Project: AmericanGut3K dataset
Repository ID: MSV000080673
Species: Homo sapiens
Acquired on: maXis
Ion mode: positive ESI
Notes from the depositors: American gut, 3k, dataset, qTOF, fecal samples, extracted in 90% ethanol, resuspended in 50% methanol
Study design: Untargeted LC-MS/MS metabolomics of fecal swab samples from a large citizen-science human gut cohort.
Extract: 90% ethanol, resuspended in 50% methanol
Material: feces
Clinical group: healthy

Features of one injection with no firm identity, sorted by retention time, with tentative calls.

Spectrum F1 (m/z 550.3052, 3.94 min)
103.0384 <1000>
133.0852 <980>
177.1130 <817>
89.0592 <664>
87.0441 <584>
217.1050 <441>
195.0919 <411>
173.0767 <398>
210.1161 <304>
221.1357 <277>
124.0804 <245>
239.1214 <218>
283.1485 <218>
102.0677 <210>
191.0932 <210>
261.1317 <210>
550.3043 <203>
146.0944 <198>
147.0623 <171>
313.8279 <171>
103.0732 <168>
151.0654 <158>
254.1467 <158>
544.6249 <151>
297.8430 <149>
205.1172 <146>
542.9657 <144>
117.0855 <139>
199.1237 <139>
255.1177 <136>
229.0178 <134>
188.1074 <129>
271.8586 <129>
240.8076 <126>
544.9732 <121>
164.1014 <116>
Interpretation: Low-mass fragments fit 103.0384 C4H7O3+, 89.0592 C4H9O2+, 87.0441 C4H7O2+. Possible markers: 89.0592 (polyethylene glycol unit).

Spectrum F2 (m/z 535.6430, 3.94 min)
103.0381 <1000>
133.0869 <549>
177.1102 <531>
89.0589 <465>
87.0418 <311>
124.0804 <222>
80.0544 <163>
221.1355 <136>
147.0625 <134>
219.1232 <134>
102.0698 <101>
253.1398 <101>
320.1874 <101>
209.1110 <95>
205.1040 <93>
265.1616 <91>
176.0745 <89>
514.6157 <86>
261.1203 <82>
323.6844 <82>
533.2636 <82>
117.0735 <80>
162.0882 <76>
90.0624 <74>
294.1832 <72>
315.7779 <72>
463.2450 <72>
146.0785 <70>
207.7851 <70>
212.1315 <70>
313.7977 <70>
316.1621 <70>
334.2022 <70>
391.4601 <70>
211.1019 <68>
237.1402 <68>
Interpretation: Low-mass fragments fit 103.0381 C4H7O3+, 89.0589 C4H9O2+. Possible markers: 89.0589 (polyethylene glycol unit).

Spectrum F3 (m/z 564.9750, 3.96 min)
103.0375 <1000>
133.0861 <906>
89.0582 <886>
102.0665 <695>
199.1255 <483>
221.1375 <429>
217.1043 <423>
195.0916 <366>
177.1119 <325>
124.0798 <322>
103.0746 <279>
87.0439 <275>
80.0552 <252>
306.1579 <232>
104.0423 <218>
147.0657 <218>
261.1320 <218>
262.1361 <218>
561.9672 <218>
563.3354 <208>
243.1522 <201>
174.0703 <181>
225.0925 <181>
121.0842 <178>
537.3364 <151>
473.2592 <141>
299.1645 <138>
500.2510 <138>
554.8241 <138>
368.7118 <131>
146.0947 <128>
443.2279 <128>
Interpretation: Low-mass fragments fit 133.0861 C6H13O3+, 87.0439 C4H7O2+. Possible markers: 133.0861 (polyethylene glycol unit).

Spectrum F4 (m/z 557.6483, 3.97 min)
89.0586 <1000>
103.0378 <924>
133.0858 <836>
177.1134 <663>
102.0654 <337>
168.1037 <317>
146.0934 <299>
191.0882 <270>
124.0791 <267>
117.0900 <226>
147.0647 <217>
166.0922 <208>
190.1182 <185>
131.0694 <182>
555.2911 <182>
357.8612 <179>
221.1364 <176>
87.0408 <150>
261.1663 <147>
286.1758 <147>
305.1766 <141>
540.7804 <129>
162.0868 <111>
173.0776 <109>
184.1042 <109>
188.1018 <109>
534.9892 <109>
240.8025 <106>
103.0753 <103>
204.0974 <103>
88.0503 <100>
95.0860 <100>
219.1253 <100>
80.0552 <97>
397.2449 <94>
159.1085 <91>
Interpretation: Low-mass fragments fit 103.0378 C4H7O3+, 102.0654 C3H8N3O+, 95.0860 C7H11+, 89.0586 C4H9O2+. Possible markers: 89.0586 (polyethylene glycol unit).

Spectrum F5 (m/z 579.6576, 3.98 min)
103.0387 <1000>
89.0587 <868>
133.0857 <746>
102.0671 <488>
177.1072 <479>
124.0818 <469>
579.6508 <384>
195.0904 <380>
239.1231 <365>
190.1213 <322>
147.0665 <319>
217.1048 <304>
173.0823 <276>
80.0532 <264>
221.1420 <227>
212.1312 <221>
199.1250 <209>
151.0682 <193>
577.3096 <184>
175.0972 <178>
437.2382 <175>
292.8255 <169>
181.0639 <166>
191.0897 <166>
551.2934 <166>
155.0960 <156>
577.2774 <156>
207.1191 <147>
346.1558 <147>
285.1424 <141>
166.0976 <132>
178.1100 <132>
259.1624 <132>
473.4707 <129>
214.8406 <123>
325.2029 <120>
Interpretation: Low-mass fragments fit 103.0387 C4H7O3+, 89.0587 C4H9O2+. Possible markers: 89.0587 (polyethylene glycol unit).

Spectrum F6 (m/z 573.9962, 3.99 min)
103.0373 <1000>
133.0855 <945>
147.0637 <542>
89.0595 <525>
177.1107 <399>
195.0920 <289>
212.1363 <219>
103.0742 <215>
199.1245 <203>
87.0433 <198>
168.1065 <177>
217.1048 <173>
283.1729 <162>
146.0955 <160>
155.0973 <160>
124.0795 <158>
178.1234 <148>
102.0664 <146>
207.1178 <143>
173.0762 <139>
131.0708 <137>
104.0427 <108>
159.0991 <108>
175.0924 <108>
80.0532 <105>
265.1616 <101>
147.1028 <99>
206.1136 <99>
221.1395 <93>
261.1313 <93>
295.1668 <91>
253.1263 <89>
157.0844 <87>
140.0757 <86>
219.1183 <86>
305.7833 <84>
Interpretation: Low-mass fragments fit 146.0955 C10H12N+, 131.0708 C6H11O3+, 89.0595 C4H9O2+, 87.0433 C4H7O2+. Possible markers: 89.0595 (polyethylene glycol unit).

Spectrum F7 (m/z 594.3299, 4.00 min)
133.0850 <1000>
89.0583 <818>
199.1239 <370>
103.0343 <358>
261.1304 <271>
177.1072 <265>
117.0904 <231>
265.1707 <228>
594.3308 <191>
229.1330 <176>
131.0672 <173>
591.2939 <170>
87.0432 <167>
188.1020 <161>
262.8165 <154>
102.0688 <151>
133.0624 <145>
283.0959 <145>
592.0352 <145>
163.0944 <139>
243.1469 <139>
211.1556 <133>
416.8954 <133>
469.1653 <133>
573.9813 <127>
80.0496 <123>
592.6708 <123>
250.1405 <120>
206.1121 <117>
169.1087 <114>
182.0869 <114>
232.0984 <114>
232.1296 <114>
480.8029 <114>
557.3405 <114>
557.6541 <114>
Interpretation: Ion formula probably C24H52NO15+. This spectrum alone may not be enough to confirm it.

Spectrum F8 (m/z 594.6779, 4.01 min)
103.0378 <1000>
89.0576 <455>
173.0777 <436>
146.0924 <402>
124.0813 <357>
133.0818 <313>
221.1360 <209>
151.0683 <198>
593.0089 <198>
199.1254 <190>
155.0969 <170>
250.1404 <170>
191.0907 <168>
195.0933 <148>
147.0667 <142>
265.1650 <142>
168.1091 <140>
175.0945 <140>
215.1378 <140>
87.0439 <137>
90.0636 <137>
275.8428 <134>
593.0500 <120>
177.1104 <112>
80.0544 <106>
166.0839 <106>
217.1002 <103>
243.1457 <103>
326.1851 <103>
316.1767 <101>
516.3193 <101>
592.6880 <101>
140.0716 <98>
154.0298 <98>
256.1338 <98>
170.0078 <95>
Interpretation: Low-mass fragments fit 170.0078 C6H4NO5+, 103.0378 C4H7O3+, 87.0439 C4H7O2+.
